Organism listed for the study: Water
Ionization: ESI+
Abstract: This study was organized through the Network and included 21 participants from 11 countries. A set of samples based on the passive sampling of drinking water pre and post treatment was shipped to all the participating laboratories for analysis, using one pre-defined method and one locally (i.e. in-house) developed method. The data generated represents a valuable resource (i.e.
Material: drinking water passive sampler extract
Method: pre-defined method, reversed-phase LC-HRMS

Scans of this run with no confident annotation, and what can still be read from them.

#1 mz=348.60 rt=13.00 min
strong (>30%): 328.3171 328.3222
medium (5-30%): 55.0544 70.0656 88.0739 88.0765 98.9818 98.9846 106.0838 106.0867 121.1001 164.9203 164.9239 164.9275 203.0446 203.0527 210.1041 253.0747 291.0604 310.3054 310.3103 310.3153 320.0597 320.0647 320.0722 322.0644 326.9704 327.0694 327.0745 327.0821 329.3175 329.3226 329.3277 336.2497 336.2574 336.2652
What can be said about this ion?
Low-mass fragments fit 106.0867 C4H12NO2+, 70.0656 C4H8N+, 55.0544 C4H7+. Commonly read as 70.0656 (proline immonium), though other structures fit.

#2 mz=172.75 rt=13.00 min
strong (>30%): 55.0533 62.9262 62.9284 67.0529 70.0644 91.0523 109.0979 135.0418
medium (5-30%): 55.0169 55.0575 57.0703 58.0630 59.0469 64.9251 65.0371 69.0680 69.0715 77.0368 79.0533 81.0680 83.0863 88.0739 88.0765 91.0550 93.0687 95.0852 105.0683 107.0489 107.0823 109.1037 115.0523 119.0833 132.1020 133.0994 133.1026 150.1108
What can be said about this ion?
Unassigned.

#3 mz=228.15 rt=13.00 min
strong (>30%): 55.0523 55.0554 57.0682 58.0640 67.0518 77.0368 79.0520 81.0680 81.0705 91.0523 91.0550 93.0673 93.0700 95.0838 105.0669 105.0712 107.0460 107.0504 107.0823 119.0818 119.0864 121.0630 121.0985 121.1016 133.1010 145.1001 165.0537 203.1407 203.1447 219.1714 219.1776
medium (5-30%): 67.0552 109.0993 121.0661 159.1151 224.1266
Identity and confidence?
Low-mass fragments fit 133.1010 C10H13+, 121.1016 C9H13+, 93.0700 C7H9+.

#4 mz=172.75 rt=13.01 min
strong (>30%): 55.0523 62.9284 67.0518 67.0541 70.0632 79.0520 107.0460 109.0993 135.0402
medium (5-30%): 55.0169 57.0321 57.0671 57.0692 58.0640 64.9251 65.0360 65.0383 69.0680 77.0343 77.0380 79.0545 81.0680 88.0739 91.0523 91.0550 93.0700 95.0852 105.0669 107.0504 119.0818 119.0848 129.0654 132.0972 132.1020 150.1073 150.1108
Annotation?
No confident match or formula.

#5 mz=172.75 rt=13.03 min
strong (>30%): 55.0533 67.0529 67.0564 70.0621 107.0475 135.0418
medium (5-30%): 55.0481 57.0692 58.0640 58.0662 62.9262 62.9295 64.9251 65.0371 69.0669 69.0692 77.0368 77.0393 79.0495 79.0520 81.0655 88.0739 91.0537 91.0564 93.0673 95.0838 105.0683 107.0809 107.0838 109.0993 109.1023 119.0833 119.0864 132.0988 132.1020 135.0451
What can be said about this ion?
No annotation.

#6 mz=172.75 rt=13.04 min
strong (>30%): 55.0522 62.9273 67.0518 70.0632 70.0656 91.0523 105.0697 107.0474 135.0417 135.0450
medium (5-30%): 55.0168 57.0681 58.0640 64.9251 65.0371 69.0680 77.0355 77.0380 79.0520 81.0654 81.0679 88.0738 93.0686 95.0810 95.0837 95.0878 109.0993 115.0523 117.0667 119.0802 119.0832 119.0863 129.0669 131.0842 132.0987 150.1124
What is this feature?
No annotation.

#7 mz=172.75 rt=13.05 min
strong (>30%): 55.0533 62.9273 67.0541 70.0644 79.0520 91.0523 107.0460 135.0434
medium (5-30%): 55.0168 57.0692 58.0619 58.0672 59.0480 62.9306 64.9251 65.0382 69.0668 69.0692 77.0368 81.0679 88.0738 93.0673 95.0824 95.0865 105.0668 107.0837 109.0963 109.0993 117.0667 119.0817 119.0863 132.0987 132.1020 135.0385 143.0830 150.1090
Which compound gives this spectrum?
Unassigned.

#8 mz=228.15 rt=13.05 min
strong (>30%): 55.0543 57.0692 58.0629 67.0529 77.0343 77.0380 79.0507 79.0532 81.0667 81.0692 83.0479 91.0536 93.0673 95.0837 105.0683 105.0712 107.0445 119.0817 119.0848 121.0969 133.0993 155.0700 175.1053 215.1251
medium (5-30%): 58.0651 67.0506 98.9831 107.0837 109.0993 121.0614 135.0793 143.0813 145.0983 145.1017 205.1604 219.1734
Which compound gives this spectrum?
Low-mass fragments fit 145.1017 C11H13+, 121.0969 C4H13N2O2+, 58.0651 C3H8N+, 55.0543 C4H7+.

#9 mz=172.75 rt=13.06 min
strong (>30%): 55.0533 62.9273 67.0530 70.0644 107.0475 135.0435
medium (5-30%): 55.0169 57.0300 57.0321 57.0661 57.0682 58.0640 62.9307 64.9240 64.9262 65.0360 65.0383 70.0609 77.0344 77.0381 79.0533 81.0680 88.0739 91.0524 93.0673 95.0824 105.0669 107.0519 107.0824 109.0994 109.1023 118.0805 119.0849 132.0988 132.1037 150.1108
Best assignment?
No confident match or formula.

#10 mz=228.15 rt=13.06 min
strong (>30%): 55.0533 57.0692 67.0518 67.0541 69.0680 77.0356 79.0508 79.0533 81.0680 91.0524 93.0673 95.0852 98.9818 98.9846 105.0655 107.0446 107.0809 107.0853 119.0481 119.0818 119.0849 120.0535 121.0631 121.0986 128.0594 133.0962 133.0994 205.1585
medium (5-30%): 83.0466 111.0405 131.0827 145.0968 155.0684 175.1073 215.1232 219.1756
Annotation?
Low-mass fragments fit 107.0853 C8H11+, 95.0852 C7H11+, 67.0541 C5H7+.

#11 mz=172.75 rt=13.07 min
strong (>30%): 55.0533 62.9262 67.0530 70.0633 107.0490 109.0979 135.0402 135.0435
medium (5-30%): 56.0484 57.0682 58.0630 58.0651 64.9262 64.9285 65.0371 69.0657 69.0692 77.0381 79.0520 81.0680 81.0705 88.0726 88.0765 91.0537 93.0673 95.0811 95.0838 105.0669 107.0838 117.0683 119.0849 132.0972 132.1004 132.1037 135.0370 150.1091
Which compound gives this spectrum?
No annotation.

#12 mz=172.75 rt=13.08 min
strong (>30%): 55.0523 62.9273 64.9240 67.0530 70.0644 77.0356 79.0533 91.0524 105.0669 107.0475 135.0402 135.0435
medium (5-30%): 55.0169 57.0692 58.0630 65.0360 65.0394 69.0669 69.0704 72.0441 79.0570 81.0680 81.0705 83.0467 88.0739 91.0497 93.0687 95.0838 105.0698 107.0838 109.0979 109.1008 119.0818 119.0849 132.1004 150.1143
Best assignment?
No confident match or formula.

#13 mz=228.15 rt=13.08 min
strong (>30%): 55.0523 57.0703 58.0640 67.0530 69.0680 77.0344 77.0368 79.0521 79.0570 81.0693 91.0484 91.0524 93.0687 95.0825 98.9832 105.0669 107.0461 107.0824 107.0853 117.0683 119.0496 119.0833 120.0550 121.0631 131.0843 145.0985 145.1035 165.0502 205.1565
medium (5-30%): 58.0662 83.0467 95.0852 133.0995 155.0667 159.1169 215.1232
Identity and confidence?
Low-mass fragments fit 159.1169 C12H15+, 107.0853 C8H11+, 95.0852 C7H11+, 57.0703 C4H9+.

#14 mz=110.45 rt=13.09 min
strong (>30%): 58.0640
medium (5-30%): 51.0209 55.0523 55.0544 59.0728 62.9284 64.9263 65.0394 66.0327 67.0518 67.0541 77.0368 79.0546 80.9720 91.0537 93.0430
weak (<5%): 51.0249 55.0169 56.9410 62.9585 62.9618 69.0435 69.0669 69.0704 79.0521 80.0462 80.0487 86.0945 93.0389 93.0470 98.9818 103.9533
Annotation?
Not annotated.

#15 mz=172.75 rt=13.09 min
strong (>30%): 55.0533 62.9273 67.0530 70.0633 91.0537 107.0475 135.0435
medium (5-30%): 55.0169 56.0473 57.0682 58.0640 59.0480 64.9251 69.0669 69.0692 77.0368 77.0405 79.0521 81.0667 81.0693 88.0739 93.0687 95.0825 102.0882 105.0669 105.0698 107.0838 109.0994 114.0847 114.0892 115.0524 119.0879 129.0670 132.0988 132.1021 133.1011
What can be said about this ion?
No confident match or formula.

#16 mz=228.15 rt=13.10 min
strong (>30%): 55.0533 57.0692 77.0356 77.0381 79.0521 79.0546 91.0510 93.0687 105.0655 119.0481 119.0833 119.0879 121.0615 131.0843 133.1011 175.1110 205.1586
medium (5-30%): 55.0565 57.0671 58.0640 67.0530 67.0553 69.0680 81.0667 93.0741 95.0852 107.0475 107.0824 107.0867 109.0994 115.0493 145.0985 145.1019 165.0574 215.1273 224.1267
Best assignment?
Low-mass fragments fit 133.1011 C10H13+, 95.0852 C7H11+, 79.0546 C6H7+.
